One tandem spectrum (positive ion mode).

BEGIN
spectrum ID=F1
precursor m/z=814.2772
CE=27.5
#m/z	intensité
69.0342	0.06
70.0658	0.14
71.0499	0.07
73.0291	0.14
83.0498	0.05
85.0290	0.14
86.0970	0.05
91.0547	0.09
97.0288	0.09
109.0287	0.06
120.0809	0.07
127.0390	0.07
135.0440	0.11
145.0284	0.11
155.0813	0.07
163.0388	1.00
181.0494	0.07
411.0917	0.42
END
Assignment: C36H48NO20+; most likely C36H44O20 as [M+NH4]+. No structure assigned. Estimated probability 0.78.
Peak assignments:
69.0342: C4H5O+
71.0499: C4H7O+
73.0291: C3H5O2+
83.0498: C5H7O+
85.0290: C4H5O2+
91.0547: C7H7+
97.0288: C5H5O2+
109.0287: C6H5O2+
127.0390: C6H7O3+
135.0440: C8H7O2+
145.0284: C9H5O2+
163.0388: C9H7O3+
181.0494: C9H9O4+
411.0917: C18H19O11+
Ranked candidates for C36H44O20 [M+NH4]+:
O=C(C=Cc1ccccc1)OCC1OC(Oc2ccc(C=CC(=O)OCC3OC(O)C(O)C(OC4OC(CO)C(O)C(O)C4O)C3O)cc2O)C(O)C(O)C1O 0.14
none of these 0.86

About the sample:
Study organism: Leonurus japonicus
Acquired on: Q Exactive
Project: Reference metabolome of Leonurus japonicus, several tissues, redundant spectra removed
